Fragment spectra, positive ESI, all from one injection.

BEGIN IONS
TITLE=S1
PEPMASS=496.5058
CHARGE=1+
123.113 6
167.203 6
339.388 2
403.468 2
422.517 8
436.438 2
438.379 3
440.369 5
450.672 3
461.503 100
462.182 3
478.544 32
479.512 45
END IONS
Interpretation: Ion formula probably C32H66NO2+. A better scan would help confirm this. It comes off at 58.4 min.

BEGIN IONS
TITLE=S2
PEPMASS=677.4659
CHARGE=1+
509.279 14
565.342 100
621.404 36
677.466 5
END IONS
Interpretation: Ion formula probably C43H66O4P+. It comes off at 59.1 min.
Peak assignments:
  509.279 C31H42O4P+
  565.342 C35H50O4P+
  621.404 C39H58O4P+
  677.466 C43H66O4P+ (precursor)

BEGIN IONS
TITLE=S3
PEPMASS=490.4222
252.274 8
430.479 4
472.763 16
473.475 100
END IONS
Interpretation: Ion formula probably C31H56NO3+. Much of the strong signal is not assigned to this ion. It comes off at 58.5 min.

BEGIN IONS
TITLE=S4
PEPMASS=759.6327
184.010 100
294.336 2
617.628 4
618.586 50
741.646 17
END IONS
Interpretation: Ion formula probably C43H88N2O6P+. It comes off at 58.4 min.

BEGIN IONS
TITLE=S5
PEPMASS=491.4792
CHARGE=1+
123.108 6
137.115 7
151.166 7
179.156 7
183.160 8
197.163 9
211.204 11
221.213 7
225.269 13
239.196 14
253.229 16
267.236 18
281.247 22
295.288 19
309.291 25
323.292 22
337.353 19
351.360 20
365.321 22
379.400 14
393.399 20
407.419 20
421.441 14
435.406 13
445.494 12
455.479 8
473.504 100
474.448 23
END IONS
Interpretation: Ion formula probably C33H63O2+. A better scan would help confirm this. Much of the strong signal is not assigned to this ion. It comes off at 58.3 min.

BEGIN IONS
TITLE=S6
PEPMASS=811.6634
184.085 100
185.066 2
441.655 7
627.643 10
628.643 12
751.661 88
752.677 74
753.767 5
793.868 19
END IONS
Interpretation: Ion formula probably C47H92N2O6P+. A better scan would help confirm this. It comes off at 58.8 min.

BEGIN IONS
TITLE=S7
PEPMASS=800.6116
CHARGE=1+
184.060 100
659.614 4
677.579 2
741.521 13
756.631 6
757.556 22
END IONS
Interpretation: A weak lead: PE 40:2, C45H86NO8P, [M+H]+. It comes off at 58.5 min.
Peak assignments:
  184.060 C8H10NO4+
  757.556 C42H80NO8P+•

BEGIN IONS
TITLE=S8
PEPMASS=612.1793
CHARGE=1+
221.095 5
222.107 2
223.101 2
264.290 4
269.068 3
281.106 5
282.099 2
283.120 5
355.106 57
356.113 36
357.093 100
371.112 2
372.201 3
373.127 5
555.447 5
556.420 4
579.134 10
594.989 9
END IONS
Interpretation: Reads as siloxane background ion. A better scan would help confirm this. It comes off at 59.1 min.

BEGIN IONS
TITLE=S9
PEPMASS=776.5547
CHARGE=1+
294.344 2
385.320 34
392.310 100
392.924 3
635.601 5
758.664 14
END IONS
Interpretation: The ion is C45H79NO7P+. A better scan would help confirm this. It comes off at 58.4 min.

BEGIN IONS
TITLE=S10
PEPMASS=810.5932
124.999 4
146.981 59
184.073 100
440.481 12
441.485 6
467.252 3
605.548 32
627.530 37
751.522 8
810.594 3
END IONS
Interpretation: Ion formula probably C44H86NNaO8P+. A better scan would help confirm this. It comes off at 58.8 min.
Peak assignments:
  146.981 C2H5NaO4P+
  440.481 C29H62NO+
  605.548 C39H73O4+
  751.522 C41H77NaO8P+
  810.594 C44H86NNaO8P+ (precursor)

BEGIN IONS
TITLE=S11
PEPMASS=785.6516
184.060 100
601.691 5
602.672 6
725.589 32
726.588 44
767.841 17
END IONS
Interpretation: Ion formula probably C45H90N2O6P+. It comes off at 58.4 min.

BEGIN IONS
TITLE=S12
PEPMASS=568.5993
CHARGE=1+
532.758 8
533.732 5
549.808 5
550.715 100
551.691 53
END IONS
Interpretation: Ion formula probably C37H78NO2+. A better scan would help confirm this. It comes off at 58.1 min.

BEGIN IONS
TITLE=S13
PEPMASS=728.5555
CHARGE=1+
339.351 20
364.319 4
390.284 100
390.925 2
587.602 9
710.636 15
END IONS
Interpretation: Ion formula probably C41H79NO7P+. A better scan would help confirm this. It comes off at 58.5 min.

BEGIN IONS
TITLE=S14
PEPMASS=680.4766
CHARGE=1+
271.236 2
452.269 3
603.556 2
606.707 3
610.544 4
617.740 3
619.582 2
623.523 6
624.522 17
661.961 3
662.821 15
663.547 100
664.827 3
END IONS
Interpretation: Ion formula probably C42H67NO4P+. Another ion of the same compound would help confirm this. Much of the strong signal is not assigned to this ion. It comes off at 59.2 min.

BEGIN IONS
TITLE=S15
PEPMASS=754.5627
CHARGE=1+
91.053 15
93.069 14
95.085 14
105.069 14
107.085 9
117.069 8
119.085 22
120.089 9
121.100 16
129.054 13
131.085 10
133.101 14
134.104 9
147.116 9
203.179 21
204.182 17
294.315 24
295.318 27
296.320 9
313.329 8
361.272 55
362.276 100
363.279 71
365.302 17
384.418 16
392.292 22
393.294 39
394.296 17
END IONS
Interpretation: By mass alone: 147.116 C11H15+, 133.101 C10H13+, 131.085 C10H11+, 129.054 C6H9O3+, 121.100 C9H13+, 119.085 C9H11+, 117.069 C9H9+, 107.085 C8H11+, 105.069 C8H9+, 95.085 C7H11+, 93.069 C7H9+, 91.053 C7H7+. It comes off at 59.0 min.

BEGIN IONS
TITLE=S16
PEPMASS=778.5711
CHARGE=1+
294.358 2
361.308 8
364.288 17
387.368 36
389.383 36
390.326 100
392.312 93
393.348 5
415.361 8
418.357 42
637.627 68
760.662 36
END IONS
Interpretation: A weak lead: PE 40:4, C45H82NO8P, [M+H-H2O]+. It comes off at 58.7 min.

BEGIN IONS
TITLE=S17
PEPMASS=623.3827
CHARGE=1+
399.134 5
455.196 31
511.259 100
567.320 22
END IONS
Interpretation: Ranked ion formulas (unconfirmed): C38H56O5P+ (94% of fragment height). Top candidate: [M+H]+ of C38H55O5P. If C38H56O5P+: fragments: 567.320 C34H48O5P+, 511.259 C30H40O5P+, 455.196 C26H32O5P+, 399.134 C22H24O5P+. Mass differences fit C4H8 to 567.320. It comes off at 59.1 min.

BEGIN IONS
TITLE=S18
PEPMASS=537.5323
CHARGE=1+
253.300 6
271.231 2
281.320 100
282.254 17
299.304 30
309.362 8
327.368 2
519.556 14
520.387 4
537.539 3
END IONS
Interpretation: Tentatively N-[2-(hexadecanoylamino)ethyl]hexadecanamide, CCCCCCCCCCCCCCCC(=O)NCCNC(=O)CCCCCCCCCCCCCCC or a related isomer (C34H68N2O2, [M+H]+). A better scan would help confirm this. It comes off at 58.2 min.
Peak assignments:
  281.320 C20H41+
  299.304 C18H39N2O+
  537.539 C34H69N2O2+ (precursor)
Chance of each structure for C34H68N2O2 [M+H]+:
  N-[2-(hexadecanoylamino)ethyl]hexadecanamide, CCCCCCCCCCCCCCCC(=O)NCCNC(=O)CCCCCCCCCCCCCCC (52%)
  CCCCCCCCCCCCCCCCCC(=O)NCCNC(=O)CCCCCCCCCCCCC (in silico) (4%)
  none of these (44%)

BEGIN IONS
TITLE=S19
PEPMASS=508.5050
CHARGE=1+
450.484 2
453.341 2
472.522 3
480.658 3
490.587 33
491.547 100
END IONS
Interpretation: Reads as inorganic or metal-containing ion. It comes off at 58.7 min.

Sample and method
Source: Homo sapiens
MS platform: LTQ Orbitrap Velos
Sample: extract: MPLEx chloroform phase (lipids); time: 36 h; method: lipidomics, positive mode, HSS T3 column, LTQ Orbitrap Velos; treatment: icMERS-CoV infection; material: primary human microvascular endothelial cells
Data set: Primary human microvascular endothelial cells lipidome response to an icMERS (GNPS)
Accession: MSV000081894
